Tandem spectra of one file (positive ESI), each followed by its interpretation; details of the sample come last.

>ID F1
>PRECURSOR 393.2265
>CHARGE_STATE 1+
81.0701 (38) = C6H9+
93.0700 (16) = C7H9+
95.0856 (35) = C7H11+
107.0857 (28) = C8H11+
109.1014 (34) = C8H13+
119.0858 (18) = C9H11+
121.1014 (26) = C9H13+
133.1015 (20) = C10H13+
135.1172 (35) = C10H15+
147.1171 (29) = C11H15+
149.1327 (30) = C11H17+
161.1326 (27) = C12H17+
163.1482 (22) = C12H19+
175.1486 (19) = C13H19+
215.1797 (24) = C16H23+
247.1695 (18) = C16H23O2+
261.1849 (16) = C17H25O2+
275.2007 (15) = C18H27O2+
357.2790 (85)
358.2824 (46)
374.3056 (100)
375.3090 (46)
Assignment: Best ion formula, uncertain: C22H33O6+. This ion alone may not settle the call. (p = 0.83). RT = 3.9 min

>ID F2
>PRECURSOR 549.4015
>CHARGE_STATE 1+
55.0547 (8) = C4H7+
70.0655 (19) = C4H8N+
72.0810 (8) = C4H10N+
81.0336 (8) = C5H5O+
81.0701 (12) = C6H9+
83.0857 (9) = C6H11+
86.0965 (16) = C5H12N+
95.0855 (10) = C7H11+
107.0857 (7) = C8H11+
109.1013 (7) = C8H13+
112.0870 (9) = C5H10N3+
116.0708 (14) = C5H10NO2+
120.0810 (9) = C8H10N+
121.1014 (8) = C9H13+
126.0916 (8) = C7H12NO+
147.1172 (8) = C11H15+
158.0926 (24) = C6H12N3O2+
166.0866 (7) = C9H12NO2+
168.1022 (12) = C9H14NO2+
175.1192 (37) = C6H15N4O2+
180.1023 (32) = C10H14NO2+
549.4028 (100) = precursor
Assignment: Best ion formula, uncertain: C30H53N4O5+. (p = 0.71). RT = 3.9 min

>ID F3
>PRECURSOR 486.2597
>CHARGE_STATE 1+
55.0548 (25) = C4H7+
81.0338 (17) = C5H5O+
81.0700 (23) = C6H9+
83.0857 (29) = C6H11+
86.0966 (17) = C5H12N+
95.0858 (19) = C7H11+
107.0859 (18) = C8H11+
126.0916 (25) = C7H12NO+
140.1077 (15) = C8H14NO+
145.1017 (14) = C11H13+
161.1329 (18) = C12H17+
166.0869 (14) = C9H12NO2+
180.1022 (54) = C10H14NO2+
182.0816 (37) = C9H12NO3+
271.2063 (19) = C19H27O+
301.1547 (28) = C17H21N2O3+
346.1524 (39) = C18H22N2O5+•
361.1761 (100) = C19H25N2O5+
362.1803 (16)
426.2394 (16) = C24H32N3O4+ (loss of C2H4O2)
428.3171 (20)
486.2600 (98) = precursor
Assignment: Likely formula C26H35N3O6 ([M+H]+, ion C26H36N3O6+). (p = 0.77). RT = 3.9 min

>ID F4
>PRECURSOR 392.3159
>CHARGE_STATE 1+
81.0700 (18) = C6H9+
95.0856 (14) = C7H11+
107.0856 (15) = C8H11+
109.1013 (16) = C8H13+
119.0858 (9) = C9H11+
121.1014 (13) = C9H13+
133.1015 (9) = C10H13+
135.1171 (17) = C10H15+
147.1171 (19) = C11H15+
149.0235 (14) = C8H5O3+
149.1327 (16) = C11H17+
161.1325 (15) = C12H17+
163.1481 (13) = C12H19+
175.1485 (10) = C13H19+
215.1795 (13) = C16H23+
247.1692 (12) = C16H23O2+
261.1850 (10) = C17H25O2+
357.2789 (73) = C24H37O2+ (loss of H2O + NH3)
358.2823 (21)
374.3054 (100) = C24H40NO2+ (loss of H2O)
375.3088 (32)
392.3160 (34) = precursor
Assignment: Tentatively CC(CCC(=O)O)C1CCC2C3C(O)CC4CC(N)CCC4(C)C3CCC12C or a related isomer (C24H41NO3, [M+H]+). Likely class: Steroids and steroid derivatives. (p = 0.51). RT = 3.9 min.
Ranked candidates for C24H41NO3 [M+H]+: CC(CCC(=O)O)C1CCC2C3C(O)CC4CC(N)CCC4(C)C3CCC12C, p=0.12; CC(CCC(=O)O)C1CCC2C3CCC4CC(N)CCC4(C)C3CC(O)C12C, p=0.08; none of these, p=0.80

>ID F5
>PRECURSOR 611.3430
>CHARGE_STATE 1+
108.0809 (16) = C7H10N+
126.0916 (6) = C7H12NO+
150.0915 (33) = C9H12NO+
151.0948 (4)
166.0864 (4) = C9H12NO2+
168.1020 (100) = C9H14NO2+
169.1053 (10)
180.1021 (28) = C10H14NO2+
181.1054 (3)
194.0816 (11) = C10H12NO3+
233.1647 (3)
275.1753 (15) = C16H23N2O2+
276.1788 (3)
293.1859 (43) = C16H25N2O3+
294.1894 (8)
319.1652 (4)
Assignment: Best ion formula, uncertain: C33H47N4O7+. Likely class: Tetrapyrroles and derivatives. (p = 0.85). RT = 3.9 min

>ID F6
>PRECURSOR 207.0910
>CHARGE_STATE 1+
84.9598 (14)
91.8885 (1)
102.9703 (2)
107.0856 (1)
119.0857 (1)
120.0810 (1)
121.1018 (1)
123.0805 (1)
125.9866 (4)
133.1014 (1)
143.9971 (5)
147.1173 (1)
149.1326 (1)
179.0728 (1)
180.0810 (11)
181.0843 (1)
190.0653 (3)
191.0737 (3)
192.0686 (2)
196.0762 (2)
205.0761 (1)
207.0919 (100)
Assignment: Best ion formula, uncertain: C14H11N2+. Possibly formed in the source. RT = 3.9 min

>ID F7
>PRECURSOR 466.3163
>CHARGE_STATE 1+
76.0396 (35) = C2H6NO2+
81.0337 (16) = C5H5O+
81.0700 (21) = C6H9+
95.0857 (19) = C7H11+
105.0699 (18) = C8H9+
107.0856 (20) = C8H11+
116.0707 (17) = C5H10NO2+
159.1169 (18) = C12H15+
160.0759 (58) = C10H10NO+
161.0961 (18) = C11H13O+
168.1020 (18) = C9H14NO2+
174.0551 (17) = C10H8NO2+
199.1485 (17) = C15H19+
207.0921 (100)
209.1327 (25) = C16H17+
210.1493 (17) = C12H20NO2+
227.1431 (23) = C16H19O+
287.1391 (19)
319.2423 (28) = C24H31+
337.2532 (59) = C24H33O+
408.1917 (20)
412.2841 (69) = C26H38NO3+ (loss of 3 H2O)
Assignment: The ion is C26H44NO6+. (p = 1.00). RT = 3.9 min

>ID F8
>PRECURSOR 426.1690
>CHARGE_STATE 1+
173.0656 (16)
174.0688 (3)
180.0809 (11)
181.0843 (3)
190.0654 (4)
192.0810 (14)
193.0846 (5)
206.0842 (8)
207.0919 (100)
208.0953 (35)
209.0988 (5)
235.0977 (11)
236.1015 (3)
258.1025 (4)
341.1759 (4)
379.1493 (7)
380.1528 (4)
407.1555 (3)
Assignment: No confident formula. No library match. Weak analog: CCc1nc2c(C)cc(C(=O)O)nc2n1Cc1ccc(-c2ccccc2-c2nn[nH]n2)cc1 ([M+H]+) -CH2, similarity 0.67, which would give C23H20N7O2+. RT = 3.9 min

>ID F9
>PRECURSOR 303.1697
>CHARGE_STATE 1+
86.0966 (9) = C5H12N+
93.0699 (4) = C7H9+
95.0855 (3)
107.0855 (2)
121.1014 (4) = C9H13+
123.0442 (3)
124.0760 (8) = C7H10NO+
135.1171 (3)
138.0916 (3)
148.0759 (7) = C9H10NO+
151.1118 (2)
166.0864 (19) = C9H12NO2+
174.0915 (3)
180.1022 (50) = C10H14NO2+
228.1258 (3)
230.1416 (5)
243.1493 (85) = C15H19N2O+ (loss of C2H4O2)
244.1528 (13)
249.1849 (14)
267.1491 (3)
285.1592 (5) = C17H21N2O2+ (loss of H2O)
303.1703 (100) = precursor
Assignment: Likely formula C17H22N2O3 ([M+H]+, ion C17H23N2O3+). (p = 0.86). RT = 4.0 min.
Ranked candidates for C17H22N2O3 [M+H]+: CCC1=C(C)C(=O)NC1=Cc1[nH]c(C)c(CCC(=O)O)c1C, p=0.17; CCC1=C(C)C(=O)NC1=Cc1[nH]c(C)c(CC(=O)OC)c1C, p=0.04; C=CC1=C(C)C(Cc2[nH]cc(CCC(=O)OC)c2C)NC1=O, p=0.04; none of these, p=0.75

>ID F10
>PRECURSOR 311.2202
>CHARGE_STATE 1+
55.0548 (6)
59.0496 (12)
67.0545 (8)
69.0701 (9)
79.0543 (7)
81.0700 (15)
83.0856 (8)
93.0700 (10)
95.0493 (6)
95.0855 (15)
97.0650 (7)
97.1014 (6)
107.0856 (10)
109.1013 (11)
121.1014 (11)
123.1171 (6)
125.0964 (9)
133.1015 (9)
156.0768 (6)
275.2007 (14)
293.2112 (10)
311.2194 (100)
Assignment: Mass differences fit H2O to 293.2112, 2 H2O to 275.2007. Fragments with one fitting formula: 156.0768 C6H10N3O2+, 133.1015 C10H13+, 125.0964 C8H13O+, 123.1171 C9H15+, 121.1014 C9H13+, 109.1013 C8H13+, 107.0856 C8H11+, 97.1014 C7H13+, 97.0650 C6H9O+, 95.0855 C7H11+, 95.0493 C6H7O+, 93.0700 C7H9+, 83.0856 C6H11+, 81.0700 C6H9+, 79.0543 C6H7+, 69.0701 C5H9+, 67.0545 C5H7+, 59.0496 C3H7O+, 55.0548 C4H7+. No confident formula. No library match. RT = 4.0 min

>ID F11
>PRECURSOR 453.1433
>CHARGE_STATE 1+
146.0966 (3)
168.0809 (18) = C12H10N+
169.0649 (5) = C12H9O+
178.0654 (8) = C13H8N+
193.0766 (3)
194.0731 (25) = C11H13ClN+
195.0767 (3)
195.0921 (17) = C13H11N2+
196.0762 (35) = C13H10NO+
197.0796 (4)
203.0587 (5) = C8H12ClN2O2+
205.0763 (21) = C14H9N2+
206.0604 (19) = C14H8NO+
207.0676 (3)
208.0633 (4)
222.0789 (10) = C11H13ClN3+
223.0866 (100) = C14H11N2O+
224.0901 (13)
251.0928 (96) = C14H11N4O+
252.0964 (12)
Assignment: Tentatively CCCCc1nc(Cl)c(C(=O)O)n1Cc1ccc(-c2ccc(O)cc2-c2nn[nH]n2)cc1 or a related isomer (C22H21ClN6O3, [M+H]+). (p = 0.52). RT = 4.0 min.
Ranked candidates for C22H21ClN6O3 [M+H]+: CCCCc1nc(Cl)c(C(=O)O)n1Cc1ccc(-c2ccccc2-c2nn[nH]n2)c(O)c1 (in silico), p=0.09; CCCCc1nc(Cl)c(C(=O)O)n1Cc1ccc(-c2ccc(O)cc2-c2nn[nH]n2)cc1, p=0.08; CCCCc1nc(Cl)c(C(=O)O)n1Cc1ccc(-c2cc(O)ccc2-c2nn[nH]n2)cc1 (in silico), p=0.04; none of these, p=0.79

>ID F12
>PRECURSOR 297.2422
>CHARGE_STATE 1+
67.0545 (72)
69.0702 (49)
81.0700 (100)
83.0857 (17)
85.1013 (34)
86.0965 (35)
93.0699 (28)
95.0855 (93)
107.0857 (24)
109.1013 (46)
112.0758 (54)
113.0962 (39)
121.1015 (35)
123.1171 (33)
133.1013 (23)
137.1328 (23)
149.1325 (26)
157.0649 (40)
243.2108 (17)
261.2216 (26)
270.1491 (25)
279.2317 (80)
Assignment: Mass differences fit H2O to 279.2317, 2 H2O to 261.2216, 3 H2O to 243.2108. Fragments with one fitting formula: 149.1325 C11H17+, 137.1328 C10H17+, 123.1171 C9H15+, 121.1015 C9H13+, 113.0962 C7H13O+, 109.1013 C8H13+, 107.0857 C8H11+, 95.0855 C7H11+, 93.0699 C7H9+, 86.0965 C5H12N+, 85.1013 C6H13+, 83.0857 C6H11+, 81.0700 C6H9+, 69.0702 C5H9+, 67.0545 C5H7+. No confident formula. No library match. RT = 4.0 min

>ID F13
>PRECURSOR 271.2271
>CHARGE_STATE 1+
55.0547 (46) = C4H7+
67.0546 (38) = C5H7+
69.0702 (100) = C5H9+
81.0700 (88) = C6H9+
83.0857 (79) = C6H11+
93.0700 (34) = C7H9+
95.0856 (82) = C7H11+
97.0648 (21) = C6H9O+
97.1013 (97) = C7H13+
107.0857 (28) = C8H11+
109.1014 (50) = C8H13+
111.1170 (36) = C8H15+
119.0858 (30) = C9H11+
121.1014 (64) = C9H13+
133.1015 (46) = C10H13+
135.1171 (59) = C10H15+
147.1171 (30) = C11H15+
149.1327 (23) = C11H17+
161.1326 (35)
217.1951 (56) = C16H25+ (loss of 3 H2O)
235.2057 (36) = C16H27O+ (loss of 2 H2O)
253.2158 (22) = C16H29O2+ (loss of H2O)
Assignment: The ion is C16H31O3+. Likely class: Fatty Acyls. (p = 1.00). RT = 4.0 min

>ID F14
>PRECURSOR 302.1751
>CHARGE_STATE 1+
69.0702 (4) = C5H9+
84.0809 (4) = C5H10N+
86.0965 (20) = C5H12N+
112.0758 (28) = C6H10NO+
123.0442 (32) = C7H7O2+
124.0759 (4) = C7H10NO+
138.0917 (5) = C8H12NO+
148.0759 (5) = C9H10NO+
149.0599 (4) = C9H9O2+
166.0864 (14) = C9H12NO2+
171.0806 (3)
179.1307 (11) = C11H17NO+•
180.1021 (5) = C10H14NO2+
180.1395 (3)
189.0913 (4) = C12H13O2+
217.0860 (3) = C13H13O3+ (loss of C5H11N)
230.1415 (4)
243.1492 (83)
244.1526 (8)
285.1599 (4)
287.1390 (2)
302.1753 (100) = precursor
Assignment: Likely formula C18H23NO3 ([M+H]+, ion C18H24NO3+). (p = 0.85). RT = 4.0 min.
Ranked candidates for C18H23NO3 [M+H]+: O=C(C=CC=CCCc1ccc(O)c(O)c1)N1CCCCC1 (in silico), p=0.17; none of these, p=0.83

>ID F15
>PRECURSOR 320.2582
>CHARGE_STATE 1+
55.0547 (2) = C4H7+
57.0703 (2) = C4H9+
67.0545 (2) = C5H7+
69.0702 (4) = C5H9+
80.0496 (24) = C5H6N+
81.0530 (2)
81.0700 (2) = C6H9+
83.0856 (3) = C6H11+
86.0965 (2) = C5H12N+
93.0699 (2) = C7H9+
95.0855 (4) = C7H11+
107.0858 (2) = C8H11+
109.1013 (2) = C8H13+
119.0857 (2) = C9H11+
126.0916 (2) = C7H12NO+
187.0393 (2)
188.0474 (4)
194.1181 (4) = C11H16NO2+
220.2063 (2) = C15H26N+
235.0422 (4)
303.1706 (2)
320.2585 (100) = precursor
Assignment: Likely formula C20H34NO2 ([M]+, ion C20H34NO2+). (p = 0.72). RT = 4.0 min.
Ranked candidates for C20H34NO2 [M]+: 15-pyridin-1-ium-1-ylpentadecanoic acid, O=C(O)CCCCCCCCCCCCCC[n+]1ccccc1, p=0.48; none of these, p=0.52

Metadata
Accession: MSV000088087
